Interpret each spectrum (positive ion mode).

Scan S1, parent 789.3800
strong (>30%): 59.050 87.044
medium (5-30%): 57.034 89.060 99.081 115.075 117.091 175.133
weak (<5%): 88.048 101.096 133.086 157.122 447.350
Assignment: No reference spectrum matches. No confident formula. By mass alone: 117.091 C6H13O2+, 115.075 C6H11O2+, 99.081 C6H11O+, 89.060 C4H9O2+, 87.044 C4H7O2+, 59.050 C3H7O+, 57.034 C3H5O+. tR 6.6 min.

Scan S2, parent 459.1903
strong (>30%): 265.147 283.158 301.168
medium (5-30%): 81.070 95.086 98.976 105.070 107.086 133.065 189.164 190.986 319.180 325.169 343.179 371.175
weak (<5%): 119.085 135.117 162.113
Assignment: Ion formula probably C27H27N2O5+. tR 4.1 min.
Peak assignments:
  81.070: C6H9+
  95.086: C7H11+
  105.070: C8H9+
  107.086: C8H11+
  119.085: C9H11+
  133.065: C9H9O+
  135.117: C10H15+
  162.113: C7H16NO3+
  265.147: C18H19NO+•
  283.158: C18H21NO2+•
  319.180: C21H23N2O+ (C6H4O4 lost)
  325.169: C23H21N2+ (C4H6O5 lost)
  343.179: C23H23N2O+ (C4H4O4 lost)
  371.175: C24H23N2O2+ (C3H4O3 lost)

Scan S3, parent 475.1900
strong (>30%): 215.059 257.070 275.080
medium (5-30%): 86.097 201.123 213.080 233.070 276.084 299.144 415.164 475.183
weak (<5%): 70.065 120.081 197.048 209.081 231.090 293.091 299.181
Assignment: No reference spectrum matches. Tentative formulas, best first: C24H31N2O6S+ (score 0.31, explains 92%). By mass alone: 86.097 C5H12N+. tR 2.3 min.

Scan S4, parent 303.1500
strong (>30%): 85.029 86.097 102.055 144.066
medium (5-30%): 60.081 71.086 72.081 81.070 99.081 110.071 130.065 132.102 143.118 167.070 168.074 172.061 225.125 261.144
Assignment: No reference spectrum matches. No confident formula. By mass alone: 144.066 C6H10NO3+, 130.065 C9H8N+, 110.071 C5H8N3+, 102.055 C4H8NO2+, 99.081 C6H11O+, 86.097 C5H12N+, 85.029 C4H5O2+, 81.070 C6H9+, 72.081 C4H10N+, 71.086 C5H11+, 60.081 C3H10N+. tR 2.3 min.

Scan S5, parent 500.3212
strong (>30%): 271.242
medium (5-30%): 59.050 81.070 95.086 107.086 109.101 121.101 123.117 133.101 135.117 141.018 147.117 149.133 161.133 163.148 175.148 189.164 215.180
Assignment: Ion formula probably C26H46NO8+. tR 4.2 min.
Peak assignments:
  59.050: C3H7O+
  81.070: C6H9+
  95.086: C7H11+
  107.086: C8H11+
  109.101: C8H13+
  121.101: C9H13+
  123.117: C9H15+
  133.101: C10H13+
  135.117: C10H15+
  141.018: C6H5O4+
  147.117: C11H15+
  149.133: C11H17+
  161.133: C12H17+
  163.148: C12H19+
  175.148: C13H19+
  189.164: C14H21+
  215.180: C16H23+
  271.242: C20H31+

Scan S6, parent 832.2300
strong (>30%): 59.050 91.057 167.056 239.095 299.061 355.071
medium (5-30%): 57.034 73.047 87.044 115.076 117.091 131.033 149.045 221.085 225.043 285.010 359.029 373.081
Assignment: Reads as siloxane background ion. tR 6.8 min.

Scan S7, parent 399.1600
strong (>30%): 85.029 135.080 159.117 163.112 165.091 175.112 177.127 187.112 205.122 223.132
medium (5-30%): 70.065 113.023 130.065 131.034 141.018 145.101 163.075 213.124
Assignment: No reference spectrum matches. Tentative formulas, best first: C14H27N2O11+ (score 0.26, explains 94%). By mass alone: 159.117 C12H15+, 145.101 C11H13+, 130.065 C9H8N+, 113.023 C5H5O3+, 85.029 C4H5O2+, 70.065 C4H8N+. tR 2.3 min.

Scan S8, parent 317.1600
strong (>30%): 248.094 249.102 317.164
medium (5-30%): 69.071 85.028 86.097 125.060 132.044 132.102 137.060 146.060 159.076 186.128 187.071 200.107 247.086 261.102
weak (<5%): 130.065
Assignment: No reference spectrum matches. No confident formula. By mass alone: 159.076 C6H11N2O3+, 86.097 C5H12N+, 85.028 C4H5O2+. tR 1.2 min.

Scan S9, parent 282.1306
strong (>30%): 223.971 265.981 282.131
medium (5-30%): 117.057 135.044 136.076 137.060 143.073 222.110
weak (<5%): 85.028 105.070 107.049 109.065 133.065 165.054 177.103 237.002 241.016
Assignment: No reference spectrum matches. No confident formula. Neutral losses: C2H4O2 to 222.110. By mass alone: 109.065 C7H9O+, 105.070 C8H9+, 85.028 C4H5O2+. tR 2.3 min.

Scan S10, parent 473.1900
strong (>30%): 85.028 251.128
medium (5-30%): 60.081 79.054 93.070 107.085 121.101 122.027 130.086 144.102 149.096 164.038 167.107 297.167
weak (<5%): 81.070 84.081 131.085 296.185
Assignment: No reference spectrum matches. No confident formula. By mass alone: 121.101 C9H13+, 107.085 C8H11+, 93.070 C7H9+, 85.028 C4H5O2+, 79.054 C6H7+, 60.081 C3H10N+. tR 2.9 min.

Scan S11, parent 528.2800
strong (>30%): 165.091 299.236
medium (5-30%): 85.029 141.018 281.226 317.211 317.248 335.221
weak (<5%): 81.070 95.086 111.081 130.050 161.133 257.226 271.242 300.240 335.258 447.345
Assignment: Ion formula probably C24H43NNaO10+. Another ion of the same compound would help confirm this. tR 4.0 min.
Peak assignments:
  85.029: C4H5O2+
  111.081: C7H11O+
  141.018: C6H5O4+
  165.091: C10H13O2+
  271.242: C20H31+
  281.226: C21H29+
  299.236: C21H31O+
  317.248: C21H33O2+

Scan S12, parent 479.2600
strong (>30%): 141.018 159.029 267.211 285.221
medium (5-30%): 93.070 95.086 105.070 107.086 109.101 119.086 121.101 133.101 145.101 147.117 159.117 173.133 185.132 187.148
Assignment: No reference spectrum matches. No confident formula. By mass alone: 173.133 C13H17+, 159.117 C12H15+, 147.117 C11H15+, 145.101 C11H13+, 133.101 C10H13+, 121.101 C9H13+, 119.086 C9H11+, 109.101 C8H13+, 107.086 C8H11+, 105.070 C8H9+, 95.086 C7H11+, 93.070 C7H9+. tR 3.8 min.

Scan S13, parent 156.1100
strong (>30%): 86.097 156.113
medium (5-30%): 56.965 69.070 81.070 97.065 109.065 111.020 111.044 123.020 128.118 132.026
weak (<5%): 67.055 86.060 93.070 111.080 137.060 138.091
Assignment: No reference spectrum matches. No confident formula. By mass alone: 86.097 C5H12N+. tR 1.2 min.

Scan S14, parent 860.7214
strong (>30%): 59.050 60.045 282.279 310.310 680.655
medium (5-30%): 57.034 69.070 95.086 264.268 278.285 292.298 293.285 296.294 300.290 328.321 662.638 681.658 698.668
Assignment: Probably HexCer 43:0;O4, C49H97NO10, as [M+H]+. tR 5.8 min.
Peak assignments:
  57.034: C3H5O+
  59.050: C3H7O+
  60.045: C2H6NO+
  69.070: C5H9+
  95.086: C7H11+
  264.268: C18H34N+
  278.285: C19H36N+
  282.279: C18H36NO+
  293.285: C20H37O+
  296.294: C19H38NO+
  300.290: C18H38NO2+
  310.310: C20H40NO+
  328.321: C20H42NO2+
  662.638: C47H82O+•
  680.655: C43H86NO4+ (C6H12O6 lost)
  698.668: C43H88NO5+ (C6H10O5 lost)

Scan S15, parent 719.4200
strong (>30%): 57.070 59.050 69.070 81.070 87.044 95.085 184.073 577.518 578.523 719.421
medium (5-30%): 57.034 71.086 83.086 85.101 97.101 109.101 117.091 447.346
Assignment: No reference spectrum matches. No confident formula. By mass alone: 117.091 C6H13O2+, 109.101 C8H13+, 97.101 C7H13+, 95.085 C7H11+, 87.044 C4H7O2+, 85.101 C6H13+, 83.086 C6H11+, 81.070 C6H9+, 71.086 C5H11+, 69.070 C5H9+, 59.050 C3H7O+, 57.070 C4H9+, 57.034 C3H5O+. tR 5.6 min.

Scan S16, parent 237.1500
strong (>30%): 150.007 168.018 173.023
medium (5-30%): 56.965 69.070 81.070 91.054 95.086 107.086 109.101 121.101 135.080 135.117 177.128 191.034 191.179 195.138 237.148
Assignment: Ion formula C14H21O3+; adduct and structure open. Much of the strong signal is not assigned to this ion. tR 4.8 min.

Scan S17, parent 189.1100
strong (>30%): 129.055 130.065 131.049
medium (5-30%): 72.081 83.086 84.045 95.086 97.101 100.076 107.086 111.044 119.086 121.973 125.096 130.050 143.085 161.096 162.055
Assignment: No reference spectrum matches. No confident formula. By mass alone: 130.050 C5H8NO3+, 129.055 C6H9O3+, 72.081 C4H10N+. tR 8.7 min.

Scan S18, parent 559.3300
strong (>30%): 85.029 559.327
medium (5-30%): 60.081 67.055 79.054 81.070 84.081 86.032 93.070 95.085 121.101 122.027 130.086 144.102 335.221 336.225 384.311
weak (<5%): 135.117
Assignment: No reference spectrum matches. No confident formula. By mass alone: 144.102 C7H14NO2+, 121.101 C9H13+, 95.085 C7H11+, 93.070 C7H9+, 85.029 C4H5O2+, 84.081 C5H10N+, 81.070 C6H9+, 79.054 C6H7+, 67.055 C5H7+, 60.081 C3H10N+. tR 4.6 min.

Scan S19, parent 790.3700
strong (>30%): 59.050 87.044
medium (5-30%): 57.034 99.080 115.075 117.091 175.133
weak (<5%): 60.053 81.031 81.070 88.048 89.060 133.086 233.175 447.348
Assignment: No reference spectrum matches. No confident formula. By mass alone: 115.075 C6H11O2+, 87.044 C4H7O2+, 59.050 C3H7O+, 57.034 C3H5O+. tR 7.3 min.

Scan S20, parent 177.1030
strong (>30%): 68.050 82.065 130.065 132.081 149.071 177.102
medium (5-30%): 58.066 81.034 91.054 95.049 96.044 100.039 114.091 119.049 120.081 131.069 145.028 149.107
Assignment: Ion formula probably C10H13N2O+. tR 1.4 min.
Peak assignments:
  58.066: C3H8N+ (C7H5NO lost)
  68.050: C4H6N+ (C6H7NO lost)
  81.034: C5H5O+ (C5H8N2 lost)
  82.065: C5H8N+ (C5H5NO lost)
  91.054: C7H7+ (C3H6N2O lost)
  95.049: C6H7O+ (C4H6N2 lost)
  96.044: C5H6NO+ (C5H7N lost)
  119.049: C8H7O+ (C2H6N2 lost)
  120.081: C8H10N+ (C2H3NO lost)
  130.065: C9H8N+ (CH5NO lost)
  132.081: C9H10N+ (CH3NO lost)
  149.071: C8H9N2O+ (C2H4 lost)
  149.107: C9H13N2+ (CO lost)
  177.102: precursor

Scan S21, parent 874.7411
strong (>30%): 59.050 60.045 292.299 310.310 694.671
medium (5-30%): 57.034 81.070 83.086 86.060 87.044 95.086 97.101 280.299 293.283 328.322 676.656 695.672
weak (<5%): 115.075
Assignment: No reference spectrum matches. No confident formula. By mass alone: 97.101 C7H13+, 95.086 C7H11+, 87.044 C4H7O2+, 86.060 C4H8NO+, 83.086 C6H11+, 81.070 C6H9+, 60.045 C2H6NO+, 59.050 C3H7O+, 57.034 C3H5O+. tR 7.4 min.

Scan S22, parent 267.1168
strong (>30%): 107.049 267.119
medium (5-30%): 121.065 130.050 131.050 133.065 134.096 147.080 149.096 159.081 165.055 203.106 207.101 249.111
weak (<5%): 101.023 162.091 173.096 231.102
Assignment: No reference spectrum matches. Tentative formulas, best first: C13H19N2O2S+ (score 0.11, explains 73%). By mass alone: 134.096 C9H12N+, 130.050 C5H8NO3+, 101.023 C4H5O3+. tR 2.6 min.

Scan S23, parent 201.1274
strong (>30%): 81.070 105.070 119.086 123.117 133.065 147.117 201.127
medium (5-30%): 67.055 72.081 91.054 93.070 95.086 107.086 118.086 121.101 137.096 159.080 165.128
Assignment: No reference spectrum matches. No confident formula. Neutral losses: C3H6 to 159.080, C5H8 to 133.065. By mass alone: 147.117 C11H15+, 123.117 C9H15+, 121.101 C9H13+, 119.086 C9H11+, 107.086 C8H11+, 105.070 C8H9+, 95.086 C7H11+, 93.070 C7H9+, 91.054 C7H7+, 81.070 C6H9+, 67.055 C5H7+. tR 2.8 min.

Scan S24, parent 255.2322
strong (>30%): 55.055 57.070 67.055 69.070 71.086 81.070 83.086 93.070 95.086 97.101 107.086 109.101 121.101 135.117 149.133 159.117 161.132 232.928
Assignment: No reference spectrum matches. No confident formula. By mass alone: 109.101 C8H13+, 97.101 C7H13+, 95.086 C7H11+, 83.086 C6H11+, 81.070 C6H9+, 71.086 C5H11+, 69.070 C5H9+, 67.055 C5H7+, 57.070 C4H9+, 55.055 C4H7+. tR 4.5 min.

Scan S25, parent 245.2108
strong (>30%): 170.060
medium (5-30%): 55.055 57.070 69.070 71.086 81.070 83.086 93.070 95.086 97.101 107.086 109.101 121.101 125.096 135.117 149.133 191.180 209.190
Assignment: Likely formula C14H28O3 ([M+H]+, ion C14H29O3+). Likely class: Fatty Acyls. tR 4.1 min.
Peak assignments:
  55.055: C4H7+ (C10H22O3 lost)
  57.070: C4H9+ (C10H20O3 lost)
  69.070: C5H9+ (C9H20O3 lost)
  71.086: C5H11+ (C9H18O3 lost)
  81.070: C6H9+ (C8H20O3 lost)
  83.086: C6H11+ (C8H18O3 lost)
  93.070: C7H9+ (C7H20O3 lost)
  95.086: C7H11+ (C7H18O3 lost)
  97.101: C7H13+ (C7H16O3 lost)
  107.086: C8H11+ (C6H18O3 lost)
  109.101: C8H13+ (C6H16O3 lost)
  121.101: C9H13+ (C5H16O3 lost)
  125.096: C8H13O+ (C6H16O2 lost)
  149.133: C11H17+ (C3H12O3 lost)
  191.180: C14H23+ (3 H2O lost)
  209.190: C14H25O+ (2 H2O lost)
Chance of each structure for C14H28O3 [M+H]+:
  14-hydroxytetradecanoate, O=C(O)CCCCCCCCCCCCCO 0.18
  hydroxytetradecanoate, CCCCCCCCCCCC(O)CC(=O)O 0.06
  other 0.76

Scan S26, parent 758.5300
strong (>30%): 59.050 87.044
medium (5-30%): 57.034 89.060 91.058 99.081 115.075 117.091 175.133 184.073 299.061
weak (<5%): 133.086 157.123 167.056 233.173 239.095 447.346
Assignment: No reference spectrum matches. Tentative formulas, best first: C41H77NO9P+ (score 0.21, explains 90%). By mass alone: 117.091 C6H13O2+, 99.081 C6H11O+, 89.060 C4H9O2+, 87.044 C4H7O2+, 59.050 C3H7O+, 57.034 C3H5O+. tR 6.3 min.

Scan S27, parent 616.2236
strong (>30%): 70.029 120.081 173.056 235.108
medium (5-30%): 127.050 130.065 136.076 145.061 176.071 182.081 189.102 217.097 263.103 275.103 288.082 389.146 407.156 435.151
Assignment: Likely formula C28H33N5O11 ([M+H]+, ion C28H34N5O11+). A better scan would help confirm this. tR 2.2 min.
Peak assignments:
  70.029: C3H4NO+
  120.081: C8H10N+
  127.050: C5H7N2O2+
  130.065: C9H8N+
  136.076: C8H10NO+
  145.061: C5H9N2O3+
  173.056: C6H9N2O4+
  176.071: C10H10NO2+
  182.081: C9H12NO3+
  189.102: C11H13N2O+
  217.097: C12H13N2O2+
  235.108: C12H15N2O3+
  263.103: C13H15N2O4+
  275.103: C14H15N2O4+
  435.151: C19H23N4O8+ (C9H11NO3 lost)
Chance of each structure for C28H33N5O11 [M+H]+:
  NC(CC(=O)O)C(=O)NCC(=O)NC(CC(=O)O)C(=O)NC(Cc1ccccc1)C(=O)NC(Cc1ccc(O)cc1)C(=O)O (in silico) 0.15
  other 0.85

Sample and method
Sample origin: Homo sapiens
MS platform: Q Exactive
Study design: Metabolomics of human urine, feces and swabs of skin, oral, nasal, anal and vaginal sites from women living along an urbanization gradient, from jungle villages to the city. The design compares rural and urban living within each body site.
Sample metadata: method: C18 positive ESI, Q Exactive; clinical group: healthy; material: urine; extract: methanol
Title: Amerindians UrbanizationGradient
Keywords: feces, urine, skin, urban
